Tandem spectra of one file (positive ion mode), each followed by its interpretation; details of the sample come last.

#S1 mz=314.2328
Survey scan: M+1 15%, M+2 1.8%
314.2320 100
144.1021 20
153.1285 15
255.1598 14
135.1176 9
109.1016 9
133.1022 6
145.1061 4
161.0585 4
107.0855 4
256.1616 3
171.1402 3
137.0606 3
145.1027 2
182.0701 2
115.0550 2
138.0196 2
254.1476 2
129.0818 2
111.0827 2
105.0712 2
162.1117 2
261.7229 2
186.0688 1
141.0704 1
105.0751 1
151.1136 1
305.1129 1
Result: Best ion formula, uncertain: C17H32NO4+. Confidence 0.60. Elutes at 394 s. Collision energy 15.
Annotated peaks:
- 105.0712 C8H9+
- 107.0855 C8H11+
- 109.1016 C8H13+
- 115.0550 C9H7+
- 133.1022 C10H13+
- 135.1176 C10H15+
- 137.0606 C8H9O2+
- 141.0704 C11H9+
- 144.1021 C7H14NO2+
- 153.1285 C10H17O+
- 161.0585 C10H9O2+
- 162.1117 C7H16NO3+
- 255.1598 C14H23O4+ (loss of C3H9N)
- 314.2320 precursor

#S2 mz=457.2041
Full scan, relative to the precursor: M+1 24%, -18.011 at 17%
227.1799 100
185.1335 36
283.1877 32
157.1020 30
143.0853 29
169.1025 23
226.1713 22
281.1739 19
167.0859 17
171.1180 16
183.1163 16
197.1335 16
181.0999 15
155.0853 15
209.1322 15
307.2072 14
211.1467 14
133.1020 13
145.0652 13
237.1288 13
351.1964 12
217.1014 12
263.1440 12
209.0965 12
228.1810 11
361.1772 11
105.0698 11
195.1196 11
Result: Precursor loses C6H8O6 to 281.1739. Small ions: 171.1180 C13H15+, 157.1020 C12H13+, 133.1020 C10H13+, 105.0698 C8H9+. No formula scored well. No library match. Elutes at 393 s. Collision energy 15.

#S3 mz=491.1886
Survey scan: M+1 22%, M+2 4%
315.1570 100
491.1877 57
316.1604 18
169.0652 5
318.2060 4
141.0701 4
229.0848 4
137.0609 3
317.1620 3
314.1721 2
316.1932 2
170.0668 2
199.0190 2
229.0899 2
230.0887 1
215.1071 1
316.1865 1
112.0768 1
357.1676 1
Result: C23H32NaO10+; most likely C23H32O10 as [M+Na]+. No structure assigned. Confidence 0.84. Elutes at 395 s. Collision energy 15.
Annotated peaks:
- 169.0652 C12H9O+
- 315.1570 C17H24NaO4+
- 491.1877 precursor

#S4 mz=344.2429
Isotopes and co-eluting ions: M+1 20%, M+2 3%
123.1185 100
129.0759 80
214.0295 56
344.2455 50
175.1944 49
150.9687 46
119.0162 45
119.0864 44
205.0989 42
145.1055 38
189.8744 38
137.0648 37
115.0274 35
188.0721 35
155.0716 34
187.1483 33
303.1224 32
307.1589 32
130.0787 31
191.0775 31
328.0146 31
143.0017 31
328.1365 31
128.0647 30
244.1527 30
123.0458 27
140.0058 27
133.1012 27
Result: Small ions: 133.1012 C10H13+, 119.0864 C9H11+. No formula scored well. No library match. Elutes at 391 s. Collision energy 15.

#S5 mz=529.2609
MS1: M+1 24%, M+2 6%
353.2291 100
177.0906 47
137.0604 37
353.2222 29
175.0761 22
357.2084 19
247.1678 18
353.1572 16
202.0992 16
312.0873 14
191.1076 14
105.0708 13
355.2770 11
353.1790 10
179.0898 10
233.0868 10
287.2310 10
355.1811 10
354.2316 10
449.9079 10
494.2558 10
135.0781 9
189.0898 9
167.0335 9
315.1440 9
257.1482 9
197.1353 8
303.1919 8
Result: Precursor loses C6H8O6 to 353.2291. Small ions: 105.0708 C8H9+. No formula scored well. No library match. Elutes at 396 s. Collision energy 15.

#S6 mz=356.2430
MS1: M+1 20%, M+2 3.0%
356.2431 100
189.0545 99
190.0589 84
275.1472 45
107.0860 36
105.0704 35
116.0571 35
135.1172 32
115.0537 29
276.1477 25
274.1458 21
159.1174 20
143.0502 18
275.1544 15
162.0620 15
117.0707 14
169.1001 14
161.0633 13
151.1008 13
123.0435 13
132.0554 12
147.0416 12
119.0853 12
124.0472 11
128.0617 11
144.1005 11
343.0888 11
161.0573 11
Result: Best ion formula, uncertain: C19H34NO5+. This scan alone may not settle the call. Elutes at 396 s. Collision energy 15.

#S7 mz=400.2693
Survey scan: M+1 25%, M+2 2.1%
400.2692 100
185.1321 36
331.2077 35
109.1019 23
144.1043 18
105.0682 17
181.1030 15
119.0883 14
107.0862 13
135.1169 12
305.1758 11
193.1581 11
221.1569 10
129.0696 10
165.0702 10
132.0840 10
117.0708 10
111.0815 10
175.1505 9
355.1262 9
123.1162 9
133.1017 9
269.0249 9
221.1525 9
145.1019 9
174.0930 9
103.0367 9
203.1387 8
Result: Small ions: 145.1019 C11H13+, 135.1169 C10H15+, 133.1017 C10H13+, 117.0708 C9H9+, 111.0815 C7H11O+, 109.1019 C8H13+, 107.0862 C8H11+. No formula scored well. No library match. Elutes at 393 s. Collision energy 15.

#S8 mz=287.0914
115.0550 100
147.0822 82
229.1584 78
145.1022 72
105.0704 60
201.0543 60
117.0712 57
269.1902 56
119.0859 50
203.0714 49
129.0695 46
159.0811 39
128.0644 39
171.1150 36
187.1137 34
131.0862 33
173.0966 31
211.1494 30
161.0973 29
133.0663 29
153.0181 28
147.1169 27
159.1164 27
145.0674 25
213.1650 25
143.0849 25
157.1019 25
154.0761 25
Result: Best ion formula, uncertain: C16H15O5+. The spectrum may be mixed. Elutes at 390 s. Collision energy 15.

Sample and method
Instrument: Waters SYNAPT G2-S
